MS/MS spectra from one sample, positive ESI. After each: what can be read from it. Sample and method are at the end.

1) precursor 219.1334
148.061 999 C5H10NO4+
74.063 194
72.084 154
136.061 126 C4H10NO4+
149.065 112
84.082 110
119.037 103 C7H5NO+•
160.060 97 C6H10NO4+
110.097 57 C7H12N+
202.107 54 C9H16NO4+
185.084 48
138.093 48
116.071 45 C5H10NO2+
86.098 43
101.061 41
121.052 41
173.128 38
128.106 37
Call: Likely formula C9H18N2O4 ([M+H]+, ion C9H19N2O4+). A better scan would help confirm this. Confidence 0.92. Eluted at 22 s.
Possible structures for C9H18N2O4 [M+H]+ (probability): valylthreonine, CC(C)C(N)C(=O)NC(C(=O)O)C(C)O, p=21% | other, p=79%

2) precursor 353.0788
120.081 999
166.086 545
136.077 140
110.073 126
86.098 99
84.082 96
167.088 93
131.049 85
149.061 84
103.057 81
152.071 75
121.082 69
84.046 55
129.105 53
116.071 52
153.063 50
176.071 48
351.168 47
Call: By mass alone: 152.071 C8H10NO2+, 120.081 C8H10N+, 116.071 C5H10NO2+. Eluted at 28 s.

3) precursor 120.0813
103.055 999 C8H7+
91.055 707
105.044 265
120.081 157 C8H10N+ (precursor)
117.056 86
77.041 70
95.051 68
118.063 68
104.059 66
102.048 61
81.036 52
Call: Tentative composition C8H10N+. A better scan would help confirm this. Confidence 0.86. Eluted at 29 s.

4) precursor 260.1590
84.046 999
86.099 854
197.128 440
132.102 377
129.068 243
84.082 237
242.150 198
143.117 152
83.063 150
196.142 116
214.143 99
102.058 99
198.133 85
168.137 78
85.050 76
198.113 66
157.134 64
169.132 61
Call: Ion formula C11H22N3O4+; adduct and structure open. A better scan would help confirm this. Much of the strong signal is not assigned to this ion. Eluted at 32 s.

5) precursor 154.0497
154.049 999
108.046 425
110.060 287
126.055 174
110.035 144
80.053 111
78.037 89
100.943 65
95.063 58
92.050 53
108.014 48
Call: Ion formula C7H8NO3+; adduct and structure open. A better scan would help confirm this. Eluted at 38 s.

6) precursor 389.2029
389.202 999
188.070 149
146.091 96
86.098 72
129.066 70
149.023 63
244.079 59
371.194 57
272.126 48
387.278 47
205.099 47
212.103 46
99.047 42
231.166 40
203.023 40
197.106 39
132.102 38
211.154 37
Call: Losses from the precursor: H2O to 371.194. By mass alone: 132.102 C6H14NO2+, 129.066 C5H9N2O2+. Eluted at 55 s.

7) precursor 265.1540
165.102 999 C9H13N2O+
265.154 898 C14H21N2O3+ (precursor)
123.092 161 C7H11N2+
166.106 86
147.092 50 C9H11N2+
101.062 48
120.081 40
124.062 29
83.051 26
84.082 21
103.054 21
132.078 16
118.067 15
137.058 15
74.064 14
109.065 14
122.072 14
123.057 13
Call: Tentative composition C14H21N2O3+. A better scan would help confirm this. Confidence 0.74. Eluted at 56 s.

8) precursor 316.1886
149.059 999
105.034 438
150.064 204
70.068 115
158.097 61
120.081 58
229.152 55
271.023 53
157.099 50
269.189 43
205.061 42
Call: By mass alone: 120.081 C8H10N+. Eluted at 83 s.

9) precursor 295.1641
136.076 999 C8H10NO+
86.098 167
165.054 126 C9H9O3+
120.081 115 C8H10N+
119.049 104 C8H7O+
91.056 97
295.166 57 C15H23N2O4+ (precursor)
134.062 57
137.078 50
110.073 46
129.100 44
149.059 41 C9H9O2+
92.060 38
120.053 36
166.086 36
237.112 36
276.127 35
152.070 35
Call: [M+H]+ of C15H22N2O4; probably H-Tyr-Ile-OH, CCC(C)C(NC(=O)C(N)Cc1ccc(O)cc1)C(=O)O or a near isomer. Likely class: Carboxylic acids and derivatives. Confidence 0.89. Eluted at 89 s.
Possible structures for C15H22N2O4 [M+H]+ (probability): H-Tyr-Ile-OH, CCC(C)C(NC(=O)C(N)Cc1ccc(O)cc1)C(=O)O, p=16% | H-Tyr-Leu-OH, CC(C)CC(NC(=O)C(N)Cc1ccc(O)cc1)C(=O)O, p=9% | other, p=75%

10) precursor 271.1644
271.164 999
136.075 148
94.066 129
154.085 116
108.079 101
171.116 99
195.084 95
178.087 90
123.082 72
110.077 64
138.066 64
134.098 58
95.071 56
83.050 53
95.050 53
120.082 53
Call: Tentative composition C13H23N2O4+. A better scan would help confirm this. Eluted at 132 s.

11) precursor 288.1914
129.103 999 C6H13N2O+
86.099 629
72.084 281
143.117 247 C7H15N2O+
130.103 107
186.093 102
170.098 90
110.072 84
87.101 73
116.070 68 C5H10NO2+
84.081 62 C5H10N+
132.104 47
216.107 45
118.086 43 C5H12NO2+
198.090 43
191.082 42
187.098 41
157.098 39
Call: Likely formula C13H25N3O4 ([M+H]+, ion C13H26N3O4+). Likely class: Carboxylic acids and derivatives. A better scan would help confirm this. Confidence 0.93. Eluted at 150 s.
Possible structures for C13H25N3O4 [M+H]+ (probability): Gly-Val-Leu, CC(C)CC(NC(=O)C(NC(=O)CN)C(C)C)C(=O)O, p=28% | Gly-Val-Ile, CCC(C)C(NC(=O)C(NC(=O)CN)C(C)C)C(=O)O, p=7% | other, p=65%

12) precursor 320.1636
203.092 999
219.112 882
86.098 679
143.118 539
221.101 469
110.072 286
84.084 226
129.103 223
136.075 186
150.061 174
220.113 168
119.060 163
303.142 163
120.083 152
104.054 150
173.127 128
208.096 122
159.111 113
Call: Tentative composition C13H26N3O4S+. The call may need more than this one scan. Eluted at 155 s.

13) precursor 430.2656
143.118 999 C7H15N2O+
171.112 677 C8H15N2O2+
86.098 381
129.103 235 C6H13N2O+
136.075 219 C8H10NO+
215.140 214
72.084 199
228.135 199
185.165 191 C10H21N2O+
171.148 186
187.109 182 C8H15N2O3+
110.072 141 C5H8N3+
313.224 116 C15H29N4O3+
203.137 115
133.062 113 C4H9N2O3+
120.085 106
229.136 106
201.122 103
Call: Likely formula C19H35N5O6 ([M+H]+, ion C19H36N5O6+). Confidence 0.80. Eluted at 159 s.

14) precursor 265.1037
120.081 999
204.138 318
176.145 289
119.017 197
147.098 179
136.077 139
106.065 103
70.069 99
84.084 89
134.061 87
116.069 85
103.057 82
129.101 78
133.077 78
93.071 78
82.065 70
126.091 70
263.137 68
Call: By mass alone: 82.065 C5H8N+. Eluted at 160 s.

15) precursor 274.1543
130.065 999 C9H8N+
274.155 674 C15H20N3O2+ (precursor)
157.076 302 C10H9N2+
100.076 253 C5H10NO+
136.075 193
84.084 182
112.077 176
107.049 165 C7H7O+
120.079 159
257.129 147 C15H17N2O2+
130.087 139 C6H12NO2+
131.069 128
140.067 91
110.070 88
163.077 87
211.122 87 C14H15N2+
239.114 84
166.059 79
Call: Likely formula C15H19N3O2 ([M+H]+, ion C15H20N3O2+). Confidence 0.80. Eluted at 168 s.

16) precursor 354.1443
150.055 999 C8H8NO2+
152.071 905 C8H10NO2+
130.066 775 C9H8N+
163.087 679 C9H11N2O+
159.112 611
281.128 505 C17H17N2O2+
225.085 485
136.074 440
120.081 397 C8H10N+
249.101 349 C16H13N2O+
134.058 308
181.099 288
159.090 266
275.116 259 C15H17NO4+•
129.102 239 C6H13N2O+
207.076 227 C10H11N2O3+
293.128 211 C18H17N2O2+
279.109 207
Call: Likely formula C19H19N3O4 ([M+H]+, ion C19H20N3O4+). Confidence 0.85. Eluted at 171 s.
Possible structures for C19H19N3O4 [M+H]+ (probability): Cc1ncc(CO)c(C2NC(C(=O)O)Cc3c2[nH]c2ccccc32)c1O, p=46% | Cc1ncc(CO)c(C=NC(Cc2c[nH]c3ccccc23)C(=O)O)c1O, p=9% | O=C(O)C1=CC(=CC=NC(Cc2c[nH]c3ccccc23)C(=O)O)CCN1, p=3% | other, p=42%

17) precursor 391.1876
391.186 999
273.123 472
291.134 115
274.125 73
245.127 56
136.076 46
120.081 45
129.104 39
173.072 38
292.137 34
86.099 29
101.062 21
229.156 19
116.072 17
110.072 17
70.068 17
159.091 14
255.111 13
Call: By mass alone: 136.076 C8H10NO+, 120.081 C8H10N+. Eluted at 178 s.

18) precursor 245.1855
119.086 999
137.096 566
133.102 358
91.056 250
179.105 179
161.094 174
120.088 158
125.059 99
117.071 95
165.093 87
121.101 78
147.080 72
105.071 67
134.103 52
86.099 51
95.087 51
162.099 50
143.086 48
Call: Tentative formulas, best first: C12H25N2O3+ 0.30. Eluted at 183 s.

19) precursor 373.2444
86.098 999
215.138 935 C10H19N2O3+
197.128 923 C10H17N2O2+
120.081 367 C8H10N+
188.071 365 C11H10NO2+
196.144 357 C10H18N3O+
170.116 338
102.056 336 C4H8NO2+
132.103 330 C6H14NO2+
159.091 297 C10H11N2+
84.047 247
136.077 210
243.134 205 C11H19N2O4+
129.066 193 C5H9N2O2+
242.150 176 C11H20N3O3+
216.142 160
245.188 148 C15H23N3+•
110.071 132 C5H8N3+
Call: Likely formula C17H32N4O5 ([M+H]+, ion C17H33N4O5+). Confidence 0.85. Eluted at 183 s.

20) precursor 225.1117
119.087 999 C9H11+
137.096 705 C9H13O+
91.056 475
133.101 315 C10H13+
105.070 134 C8H9+
179.105 131
120.087 130
109.102 117 C8H13+
117.070 102 C9H9+
161.095 101
107.087 81
95.049 66 C6H7O+
81.072 59
125.060 58 C7H9O2+
136.109 56
93.070 56 C7H9+
67.060 55
95.088 53
Call: Tentative composition C12H17O4+. Another ion of the same compound would help confirm this. Confidence 0.85. Eluted at 184 s.

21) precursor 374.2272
86.099 999
215.138 612 C10H19N2O3+
120.081 478 C8H10N+
197.129 470 C10H17N2O2+
129.101 263
136.077 164
110.072 151 C5H8N3+
84.047 142
263.137 123
102.056 116 C4H8NO2+
180.101 105 C10H14NO2+
132.103 104 C6H14NO2+
268.164 97
116.071 94 C5H10NO2+
84.083 88
152.105 86
121.087 81
157.134 79 C8H17N2O+
Call: Tentative composition C17H32N3O6+. Confidence 0.65. Eluted at 186 s.

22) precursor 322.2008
322.200 999 C18H28NO4+ (precursor)
204.138 985 C13H18NO+
222.149 471 C13H20NO2+
176.143 290 C12H18N+
205.140 127
101.061 115
223.147 101
83.052 48
120.081 39
177.147 31
106.065 27
134.095 24
93.059 23
122.062 22
186.129 20
206.143 17
198.112 16
303.174 16
Call: Tentative composition C18H28NO4+. Confidence 0.66. Eluted at 187 s.
Possible structures for C18H27NO4 [M+H]+ (probability): CCCCCCC1=CC(=NOC(=O)CCCOC)C(C)=CC1=O, p=12% | other, p=88%

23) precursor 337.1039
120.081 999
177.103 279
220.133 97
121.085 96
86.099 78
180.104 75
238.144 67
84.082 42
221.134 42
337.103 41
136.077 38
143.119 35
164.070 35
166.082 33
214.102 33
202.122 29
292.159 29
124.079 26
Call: Tentative formulas, best first: C16H21N2O2S2+ 0.26. By mass alone: 120.081 C8H10N+. Eluted at 197 s.

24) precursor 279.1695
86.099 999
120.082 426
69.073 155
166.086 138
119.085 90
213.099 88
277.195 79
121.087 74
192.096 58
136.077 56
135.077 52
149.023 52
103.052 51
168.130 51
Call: Tentative composition C15H23N2O3+. May be an in-source fragment. Much of the strong signal is not assigned to this ion. Eluted at 209 s.

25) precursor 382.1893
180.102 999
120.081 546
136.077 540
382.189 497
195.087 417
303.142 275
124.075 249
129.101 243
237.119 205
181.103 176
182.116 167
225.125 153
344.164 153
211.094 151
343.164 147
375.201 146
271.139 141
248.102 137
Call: By mass alone: 120.081 C8H10N+. Eluted at 213 s.

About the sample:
Sample origin: Homo sapiens
Instrument: maXis
Preparation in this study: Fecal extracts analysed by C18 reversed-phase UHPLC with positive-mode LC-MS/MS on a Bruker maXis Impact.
Material: feces
Time: post supplementation
Treatment: ketone supplementation with ketogenic diet
Method: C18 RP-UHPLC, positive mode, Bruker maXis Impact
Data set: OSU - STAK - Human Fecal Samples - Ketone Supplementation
